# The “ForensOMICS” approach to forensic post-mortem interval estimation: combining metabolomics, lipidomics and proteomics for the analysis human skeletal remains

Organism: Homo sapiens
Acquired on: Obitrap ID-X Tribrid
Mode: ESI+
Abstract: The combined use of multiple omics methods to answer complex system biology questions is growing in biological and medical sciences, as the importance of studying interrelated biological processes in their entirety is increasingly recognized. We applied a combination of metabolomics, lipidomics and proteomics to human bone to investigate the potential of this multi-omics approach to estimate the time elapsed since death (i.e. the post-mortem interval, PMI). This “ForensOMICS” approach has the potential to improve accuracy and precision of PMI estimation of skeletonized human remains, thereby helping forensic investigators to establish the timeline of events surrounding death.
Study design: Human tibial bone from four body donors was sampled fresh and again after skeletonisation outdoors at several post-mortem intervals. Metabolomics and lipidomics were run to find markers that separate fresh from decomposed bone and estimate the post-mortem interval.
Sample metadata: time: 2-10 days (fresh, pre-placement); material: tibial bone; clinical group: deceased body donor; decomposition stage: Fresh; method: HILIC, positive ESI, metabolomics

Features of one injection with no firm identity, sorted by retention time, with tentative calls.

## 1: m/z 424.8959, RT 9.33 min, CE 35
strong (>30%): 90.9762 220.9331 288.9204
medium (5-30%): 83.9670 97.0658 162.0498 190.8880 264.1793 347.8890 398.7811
Reads as inorganic or metal-containing ion. Confidence 0.65. The spectrum may be mixed.

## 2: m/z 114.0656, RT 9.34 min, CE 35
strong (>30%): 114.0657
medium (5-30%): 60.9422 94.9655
Tentative composition C4H8N3O+. This scan alone may not settle the call.

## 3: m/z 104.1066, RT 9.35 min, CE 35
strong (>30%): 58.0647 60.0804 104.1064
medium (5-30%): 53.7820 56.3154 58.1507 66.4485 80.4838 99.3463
Composition C5H14NO+; not identified further. Possibly formed in the source. Confidence 1.00.
Peaks:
104.1064 C5H14NO+ precursor
60.0804 C3H10N+ (loss of C2H4O)
58.0647 C3H8N+ (loss of C2H6O)

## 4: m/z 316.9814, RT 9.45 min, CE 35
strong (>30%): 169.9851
Reads as inorganic or metal-containing ion. Confidence 0.65.

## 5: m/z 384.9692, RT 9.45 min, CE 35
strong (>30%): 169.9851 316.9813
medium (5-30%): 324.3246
Reads as inorganic or metal-containing ion. Confidence 0.80.

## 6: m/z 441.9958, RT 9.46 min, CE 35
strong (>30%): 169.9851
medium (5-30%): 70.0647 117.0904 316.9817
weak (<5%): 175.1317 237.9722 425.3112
Reads as inorganic or metal-containing ion. Confidence 0.80. The spectrum may be mixed.

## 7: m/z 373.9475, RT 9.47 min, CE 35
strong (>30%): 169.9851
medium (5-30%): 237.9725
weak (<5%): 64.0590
Reads as inorganic or metal-containing ion. Confidence 0.65.

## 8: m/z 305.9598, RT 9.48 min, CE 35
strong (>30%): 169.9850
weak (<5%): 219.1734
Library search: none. No confident formula.

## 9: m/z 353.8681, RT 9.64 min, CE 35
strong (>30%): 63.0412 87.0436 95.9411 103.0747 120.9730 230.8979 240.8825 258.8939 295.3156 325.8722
Reads as inorganic or metal-containing ion. Confidence 0.65.

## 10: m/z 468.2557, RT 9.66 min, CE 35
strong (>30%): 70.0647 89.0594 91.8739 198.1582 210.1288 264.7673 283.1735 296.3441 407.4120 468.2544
Tentative composition C20H34N7O6+. This scan alone may not settle the call. Confidence 0.69. The spectrum may be mixed.
Peaks:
468.2544 C20H34N7O6+ precursor
283.1735 C11H21N7O2+•
198.1582 C10H20N3O+
89.0594 C4H9O2+
70.0647 C4H8N+

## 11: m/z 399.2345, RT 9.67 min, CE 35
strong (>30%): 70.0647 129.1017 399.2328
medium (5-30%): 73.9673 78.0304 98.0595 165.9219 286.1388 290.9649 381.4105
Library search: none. No confident formula.

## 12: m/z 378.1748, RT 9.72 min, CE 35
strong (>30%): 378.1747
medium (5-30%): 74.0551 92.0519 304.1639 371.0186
Tentative composition C15H25N5NaO5+. This ion alone may not settle the call.

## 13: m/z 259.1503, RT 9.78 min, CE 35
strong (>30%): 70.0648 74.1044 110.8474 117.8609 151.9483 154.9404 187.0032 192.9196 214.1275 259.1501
Tentative composition C9H19N6O3+. This scan alone may not settle the call. Much of the strong signal is not assigned to this ion.

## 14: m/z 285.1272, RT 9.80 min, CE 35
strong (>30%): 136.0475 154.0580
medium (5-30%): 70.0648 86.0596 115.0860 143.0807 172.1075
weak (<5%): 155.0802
[2M+Na]+ of C4H9N3O2; best candidate, uncertain: Creatine, CN(CC(=O)O)C(=N)N. This ion alone may not settle the call. Confidence 0.60.
Peaks:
172.1075 C7H14N3O2+
154.0580 C4H9N3NaO2+
143.0807 C6H11N2O2+
136.0475 C4H7N3NaO+
115.0860 C5H11N2O+
86.0596 C4H8NO+
70.0648 C4H8N+

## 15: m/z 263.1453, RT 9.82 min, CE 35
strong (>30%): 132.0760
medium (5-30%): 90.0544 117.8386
Likely Creatine, CN(CC(=O)O)C(=N)N (C4H9N3O2, [2M+H]+). This ion alone may not settle the call. Confidence 0.78.
Peaks:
132.0760 C4H10N3O2+
90.0544 C3H8NO2+

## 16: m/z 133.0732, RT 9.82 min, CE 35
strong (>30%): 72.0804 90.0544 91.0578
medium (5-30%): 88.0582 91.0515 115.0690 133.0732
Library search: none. No confident formula. The spectrum may be mixed.

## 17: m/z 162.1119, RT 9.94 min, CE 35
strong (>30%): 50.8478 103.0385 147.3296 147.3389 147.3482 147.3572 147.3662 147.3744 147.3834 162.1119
Composition C7H16NO3+; not identified further. This scan alone may not settle the call. Much of the strong signal is not assigned to this ion.

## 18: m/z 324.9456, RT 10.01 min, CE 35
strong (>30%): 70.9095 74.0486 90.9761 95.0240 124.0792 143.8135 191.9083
Reads as inorganic or metal-containing ion. Confidence 0.65.

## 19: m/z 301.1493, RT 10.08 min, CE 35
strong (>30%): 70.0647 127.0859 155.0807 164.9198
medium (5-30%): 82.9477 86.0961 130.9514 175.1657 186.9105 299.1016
C12H21N4O5+; most likely C12H20N4O5 as [M+H]+. No structure assigned. Class: Polypeptides. This scan alone may not settle the call. Confidence 0.93.
Structure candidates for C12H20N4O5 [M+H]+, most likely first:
CC(NC(=O)C1CCCN1C(=O)CN)C(=O)NCC(=O)O (in silico): 13%
not listed: 87%
Peaks:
155.0807 C7H11N2O2+
127.0859 C6H11N2O+
86.0961 C5H12N+
70.0647 C4H8N+

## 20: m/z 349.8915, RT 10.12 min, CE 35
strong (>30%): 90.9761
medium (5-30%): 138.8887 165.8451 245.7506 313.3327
Reads as inorganic or metal-containing ion. Confidence 0.65.

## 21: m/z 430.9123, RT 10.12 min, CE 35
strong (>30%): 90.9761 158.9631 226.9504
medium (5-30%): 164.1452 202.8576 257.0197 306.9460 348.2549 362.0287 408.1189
Reads as inorganic or metal-containing ion. This scan alone may not settle the call. Confidence 0.78.

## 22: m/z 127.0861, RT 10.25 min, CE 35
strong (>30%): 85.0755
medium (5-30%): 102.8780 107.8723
C6H11N2O+; most likely C6H10N2O as [M+H]+. No structure assigned. Confidence 0.88. The spectrum may be mixed.
Peaks:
85.0755 C4H9N2+ (loss of C2H2O)

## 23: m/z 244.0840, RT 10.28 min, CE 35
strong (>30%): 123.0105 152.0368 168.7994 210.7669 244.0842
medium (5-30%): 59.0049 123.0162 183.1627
Likely N-[tris(hydroxymethyl)methyl]-3-aminopropanesulfonic acid, O=S(=O)(O)CCCNC(CO)(CO)CO (C7H17NO6S, [M+H]+). Confidence 0.70.
Structure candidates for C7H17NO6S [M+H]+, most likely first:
N-[tris(hydroxymethyl)methyl]-3-aminopropanesulfonic acid, O=S(=O)(O)CCCNC(CO)(CO)CO: 70%
not listed: 30%
Peaks:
244.0842 C7H18NO6S+ precursor
152.0368 C4H10NO3S+ (loss of C3H8O3)
123.0105 C3H7O3S+

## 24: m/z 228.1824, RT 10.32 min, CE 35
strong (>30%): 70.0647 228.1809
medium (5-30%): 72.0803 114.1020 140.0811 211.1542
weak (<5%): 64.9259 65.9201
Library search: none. No confident formula.

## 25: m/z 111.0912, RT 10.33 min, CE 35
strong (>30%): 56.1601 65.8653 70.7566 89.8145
Composition C6H11N2+; not identified further. This scan alone may not settle the call. Much of the strong signal is not assigned to this ion.

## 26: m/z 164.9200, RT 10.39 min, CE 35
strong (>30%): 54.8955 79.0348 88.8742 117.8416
Reads as inorganic or metal-containing ion. Confidence 0.65.

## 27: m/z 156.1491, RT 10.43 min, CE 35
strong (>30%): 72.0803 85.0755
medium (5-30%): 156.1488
C8H18N3+; most likely C8H17N3 as [M+H]+. No structure assigned. Confidence 0.82.
Peaks:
156.1488 C8H18N3+ precursor
85.0755 C4H9N2+ (loss of C4H9N)
72.0803 C4H10N+ (loss of C4H8N2)

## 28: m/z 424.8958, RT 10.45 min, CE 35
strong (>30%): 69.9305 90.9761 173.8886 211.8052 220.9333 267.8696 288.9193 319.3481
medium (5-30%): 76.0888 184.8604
Reads as inorganic or metal-containing ion. Confidence 0.65. The spectrum may be mixed.

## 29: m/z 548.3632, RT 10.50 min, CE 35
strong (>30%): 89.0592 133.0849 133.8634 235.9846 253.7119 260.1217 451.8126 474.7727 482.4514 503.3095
Composition C24H54NO12+; not identified further. This scan alone may not settle the call. The spectrum may be mixed.

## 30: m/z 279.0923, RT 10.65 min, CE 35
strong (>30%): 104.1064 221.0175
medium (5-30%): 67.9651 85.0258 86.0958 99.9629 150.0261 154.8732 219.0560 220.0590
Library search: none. No confident formula.

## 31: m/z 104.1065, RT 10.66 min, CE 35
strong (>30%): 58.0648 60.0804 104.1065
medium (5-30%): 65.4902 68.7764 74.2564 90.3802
Composition C5H14NO+; not identified further. Class: Organonitrogen compounds. Possibly formed in the source. Confidence 1.00.
Peaks:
104.1065 C5H14NO+ precursor
60.0804 C3H10N+ (loss of C2H4O)
58.0648 C3H8N+ (loss of C2H6O)

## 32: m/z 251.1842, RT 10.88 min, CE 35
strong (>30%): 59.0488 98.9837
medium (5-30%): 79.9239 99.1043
Composition C12H27O5+; not identified further. This scan alone may not settle the call. Confidence 0.91.
Structure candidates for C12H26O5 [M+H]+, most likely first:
Tetrapropylene glycol, CC(O)COC(C)COC(C)COC(C)CO: 30%
not listed: 70%
Peaks:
59.0488 C3H7O+

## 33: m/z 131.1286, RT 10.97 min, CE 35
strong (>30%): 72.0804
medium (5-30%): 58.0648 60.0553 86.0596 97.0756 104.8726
[M+H]+ of C5H14N4; best candidate, uncertain: Agmatine, N=C(N)NCCCCN. Confidence 0.52.
Structure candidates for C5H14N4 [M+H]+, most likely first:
Agmatine, N=C(N)NCCCCN: 52%
not listed: 48%
Peaks:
72.0804 C4H10N+ (loss of CH5N3)
58.0648 C3H8N+ (loss of C2H7N3)

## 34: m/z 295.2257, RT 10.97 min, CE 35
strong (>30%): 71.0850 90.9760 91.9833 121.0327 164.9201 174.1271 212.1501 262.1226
Composition C18H31O3+; not identified further. This scan alone may not settle the call. Much of the strong signal is not assigned to this ion.
